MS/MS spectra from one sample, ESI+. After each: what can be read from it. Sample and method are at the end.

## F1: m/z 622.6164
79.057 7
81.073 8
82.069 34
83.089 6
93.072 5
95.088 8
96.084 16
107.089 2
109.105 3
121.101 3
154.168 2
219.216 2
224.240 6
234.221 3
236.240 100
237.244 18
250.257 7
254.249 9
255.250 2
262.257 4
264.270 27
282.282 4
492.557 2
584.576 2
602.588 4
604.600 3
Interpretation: A weak lead: Cer 40:1;O2, C40H79NO3, [M+H]+. Confidence 0.60. Retention 456 s.
Fragment ions: 236.240: C16H30N+; 254.249: C16H32NO+; 264.270: C18H34N+

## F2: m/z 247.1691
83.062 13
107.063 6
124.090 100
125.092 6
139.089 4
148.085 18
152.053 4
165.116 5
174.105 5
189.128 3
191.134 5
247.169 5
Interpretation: Ion formula probably C16H23O2+. Confidence 0.54. Retention 442 s.

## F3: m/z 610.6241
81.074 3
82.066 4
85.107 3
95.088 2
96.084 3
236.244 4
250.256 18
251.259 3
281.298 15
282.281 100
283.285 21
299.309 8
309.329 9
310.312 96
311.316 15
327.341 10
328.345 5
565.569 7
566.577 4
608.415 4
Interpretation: Ion formula probably C38H80N3O2+. Another ion of the same compound would help confirm this. Confidence 0.86. Retention 437 s.
Fragment ions: 82.066: C5H8N+; 281.298: C18H37N2+; 282.281: C18H36NO+; 299.309: C18H39N2O+; 309.329: C20H41N2+; 310.312: C20H40NO+; 565.569: C36H73N2O2+ (loss of C2H7N)

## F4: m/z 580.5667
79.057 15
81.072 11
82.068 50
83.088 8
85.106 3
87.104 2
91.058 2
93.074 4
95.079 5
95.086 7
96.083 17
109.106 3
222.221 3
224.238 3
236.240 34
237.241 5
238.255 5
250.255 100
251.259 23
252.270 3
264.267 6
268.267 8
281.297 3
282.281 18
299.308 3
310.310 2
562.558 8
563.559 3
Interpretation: Ion C37H74NO3+, likely [M+H]+ of C37H73NO3; structure open. Retention 433 s.

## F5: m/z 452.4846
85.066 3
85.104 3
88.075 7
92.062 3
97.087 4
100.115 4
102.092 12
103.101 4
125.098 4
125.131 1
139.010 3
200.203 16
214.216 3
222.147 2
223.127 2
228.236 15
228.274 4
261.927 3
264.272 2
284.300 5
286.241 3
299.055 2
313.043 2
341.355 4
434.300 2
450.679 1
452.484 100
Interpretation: Ion formula probably C30H62NO+. This scan alone may not settle the call. Retention 432 s.

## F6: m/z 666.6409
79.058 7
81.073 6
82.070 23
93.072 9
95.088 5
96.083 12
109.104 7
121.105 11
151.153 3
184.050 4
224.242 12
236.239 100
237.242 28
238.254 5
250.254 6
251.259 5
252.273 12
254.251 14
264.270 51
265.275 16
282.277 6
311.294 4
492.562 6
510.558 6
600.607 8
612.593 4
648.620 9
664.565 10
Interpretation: Ion C42H84NO4+, likely [M+H]+ of C42H83NO4; structure open. Class: Sphingolipids. Confidence 0.96. Retention 443 s.
Fragment ions: 236.239: C16H30N+; 238.254: C16H32N+; 250.254: C17H32N+; 264.270: C18H34N+; 510.558: C34H72NO+; 600.607: C41H78NO+ (loss of CH6O3); 612.593: C38H78NO4+ (loss of C4H6)

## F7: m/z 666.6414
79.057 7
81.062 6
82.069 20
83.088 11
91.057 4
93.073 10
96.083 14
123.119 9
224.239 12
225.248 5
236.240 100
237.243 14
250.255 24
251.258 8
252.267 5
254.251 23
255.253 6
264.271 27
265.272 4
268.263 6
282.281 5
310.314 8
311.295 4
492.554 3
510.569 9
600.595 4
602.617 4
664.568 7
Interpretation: Ion C42H84NO4+, likely [M+H]+ of C42H83NO4; structure open. Confidence 0.95. Retention 444 s.
Fragment ions: 224.239: C15H30N+; 236.240: C16H30N+; 250.255: C17H32N+; 264.271: C18H34N+; 268.263: C17H34NO+; 282.281: C18H36NO+

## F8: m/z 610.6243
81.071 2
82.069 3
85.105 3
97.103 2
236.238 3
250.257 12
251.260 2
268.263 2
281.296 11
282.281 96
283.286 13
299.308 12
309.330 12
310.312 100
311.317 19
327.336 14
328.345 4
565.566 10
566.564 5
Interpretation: Ion formula probably C38H80N3O2+. Another ion of the same compound would help confirm this. Confidence 0.87. Retention 439 s.
Fragment ions: 281.296: C18H37N2+; 282.281: C18H36NO+; 299.308: C18H39N2O+; 310.312: C20H40NO+; 327.336: C20H43N2O+; 565.566: C36H73N2O2+ (loss of C2H7N); 566.564: C35H72N3O2+ (loss of C3H8)

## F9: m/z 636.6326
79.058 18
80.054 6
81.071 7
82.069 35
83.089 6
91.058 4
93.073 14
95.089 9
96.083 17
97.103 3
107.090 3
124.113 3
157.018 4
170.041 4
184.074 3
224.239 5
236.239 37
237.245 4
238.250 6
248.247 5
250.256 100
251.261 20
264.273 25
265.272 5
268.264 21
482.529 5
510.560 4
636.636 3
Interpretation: Ion formula C41H82NO3+; adduct and structure open. Some main peaks are unassigned, so the spectrum may be mixed. Retention 451 s.

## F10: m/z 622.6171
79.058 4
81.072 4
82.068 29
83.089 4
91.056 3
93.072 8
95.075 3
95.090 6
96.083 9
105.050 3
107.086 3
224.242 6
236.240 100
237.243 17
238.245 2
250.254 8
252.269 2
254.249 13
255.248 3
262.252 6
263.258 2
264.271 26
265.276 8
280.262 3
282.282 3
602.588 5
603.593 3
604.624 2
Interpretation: A weak lead: Cer 40:1;O2, C40H79NO3, [M+H]+. Confidence 0.60. Retention 457 s.
Fragment ions: 236.240: C16H30N+; 250.254: C17H32N+; 254.249: C16H32NO+; 262.252: C18H32N+; 264.271: C18H34N+

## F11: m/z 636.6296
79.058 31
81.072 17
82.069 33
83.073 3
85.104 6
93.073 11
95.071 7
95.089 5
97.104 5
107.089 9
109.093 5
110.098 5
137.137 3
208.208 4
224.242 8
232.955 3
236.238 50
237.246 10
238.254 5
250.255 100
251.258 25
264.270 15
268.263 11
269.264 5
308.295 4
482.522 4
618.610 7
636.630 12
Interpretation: Ion C41H82NO3+, likely [M+H]+ of C41H81NO3; structure open. Confidence 0.87. Retention 448 s.
Fragment ions: 110.098: C7H12N+; 236.238: C16H30N+; 238.254: C16H32N+; 250.255: C17H32N+; 264.270: C18H34N+; 268.263: C17H34NO+; 636.630: precursor

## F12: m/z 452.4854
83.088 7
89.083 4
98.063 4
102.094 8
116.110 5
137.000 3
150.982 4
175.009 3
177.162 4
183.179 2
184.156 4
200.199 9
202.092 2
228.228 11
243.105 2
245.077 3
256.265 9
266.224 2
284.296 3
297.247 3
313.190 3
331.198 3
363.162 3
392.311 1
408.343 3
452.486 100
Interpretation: Ion formula probably C30H62NO+. This scan alone may not settle the call. Retention 433 s.

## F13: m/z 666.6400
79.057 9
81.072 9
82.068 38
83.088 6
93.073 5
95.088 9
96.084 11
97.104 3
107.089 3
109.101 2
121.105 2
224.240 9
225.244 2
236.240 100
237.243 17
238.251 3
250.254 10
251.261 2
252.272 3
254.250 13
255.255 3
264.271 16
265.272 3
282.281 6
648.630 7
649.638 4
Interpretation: Ion formula C42H84NO4+; adduct and structure open. Some main peaks are unassigned, so the spectrum may be mixed. Retention 460 s.

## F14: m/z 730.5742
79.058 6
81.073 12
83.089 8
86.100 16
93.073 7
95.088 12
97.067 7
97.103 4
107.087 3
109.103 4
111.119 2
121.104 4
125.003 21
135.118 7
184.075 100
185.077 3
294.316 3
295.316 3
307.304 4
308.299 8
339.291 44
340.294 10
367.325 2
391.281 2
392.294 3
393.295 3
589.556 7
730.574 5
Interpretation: Ion formula C41H81NO7P+; adduct and structure open. Class: Glycerophospholipids. This scan alone may not settle the call. Confidence 0.97. Retention 425 s.
Fragment ions: 135.118: C10H15+; 184.075: C12H10NO+; 339.291: C21H39O3+; 589.556: C39H73O3+; 730.574: precursor

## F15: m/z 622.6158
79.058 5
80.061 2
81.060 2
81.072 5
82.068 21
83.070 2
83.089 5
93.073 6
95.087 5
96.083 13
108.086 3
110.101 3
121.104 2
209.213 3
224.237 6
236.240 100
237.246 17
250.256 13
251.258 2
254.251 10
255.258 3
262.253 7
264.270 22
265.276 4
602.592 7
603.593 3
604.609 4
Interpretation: Ion formula probably C40H80NO3+. Some main peaks are unassigned, so the spectrum may be mixed. Retention 458 s.

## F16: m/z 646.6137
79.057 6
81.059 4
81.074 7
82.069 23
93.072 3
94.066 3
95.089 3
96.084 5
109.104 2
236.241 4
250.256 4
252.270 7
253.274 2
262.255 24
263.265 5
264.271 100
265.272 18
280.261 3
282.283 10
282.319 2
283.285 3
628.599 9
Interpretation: Ion C42H80NO3+, likely [M+H]+ of C42H79NO3; structure open. This scan alone may not settle the call. Confidence 0.91. Retention 461 s.
Fragment ions: 252.270: C17H34N+; 262.255: C18H32N+; 264.271: C18H34N+; 628.599: C42H78NO2+ (loss of H2O)

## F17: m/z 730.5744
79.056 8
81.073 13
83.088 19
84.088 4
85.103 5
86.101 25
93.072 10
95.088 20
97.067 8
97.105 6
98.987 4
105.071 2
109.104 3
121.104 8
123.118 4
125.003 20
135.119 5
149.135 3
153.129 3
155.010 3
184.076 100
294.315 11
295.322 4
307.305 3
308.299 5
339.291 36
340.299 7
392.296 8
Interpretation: Ion formula C41H81NO7P+; adduct and structure open. Class: Glycerophospholipids. This scan alone may not settle the call. Confidence 0.97. Retention 426 s.
Fragment ions: 184.076: C12H10NO+; 294.315: C20H40N+; 339.291: C21H39O3+; 340.299: C24H38N+

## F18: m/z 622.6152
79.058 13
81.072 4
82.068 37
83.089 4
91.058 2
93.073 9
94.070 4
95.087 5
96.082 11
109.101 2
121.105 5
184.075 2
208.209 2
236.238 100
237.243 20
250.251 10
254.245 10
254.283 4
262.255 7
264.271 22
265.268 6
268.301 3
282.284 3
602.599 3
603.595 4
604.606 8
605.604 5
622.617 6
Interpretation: A weak lead: Cer 40:1;O2, C40H79NO3, [M+H]+. Confidence 0.59. Retention 462 s.
Fragment ions: 96.082: C6H10N+; 236.238: C16H30N+; 262.255: C18H32N+; 264.271: C18H34N+; 604.606: C40H78NO2+ (loss of H2O); 622.617: precursor

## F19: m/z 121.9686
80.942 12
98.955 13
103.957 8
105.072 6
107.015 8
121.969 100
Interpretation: Reads as inorganic or metal-containing ion. Confidence 0.80. Retention 438 s.

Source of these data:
Organism: Mus musculus
MS platform: maXis
Run details: material: ear tissue
Title: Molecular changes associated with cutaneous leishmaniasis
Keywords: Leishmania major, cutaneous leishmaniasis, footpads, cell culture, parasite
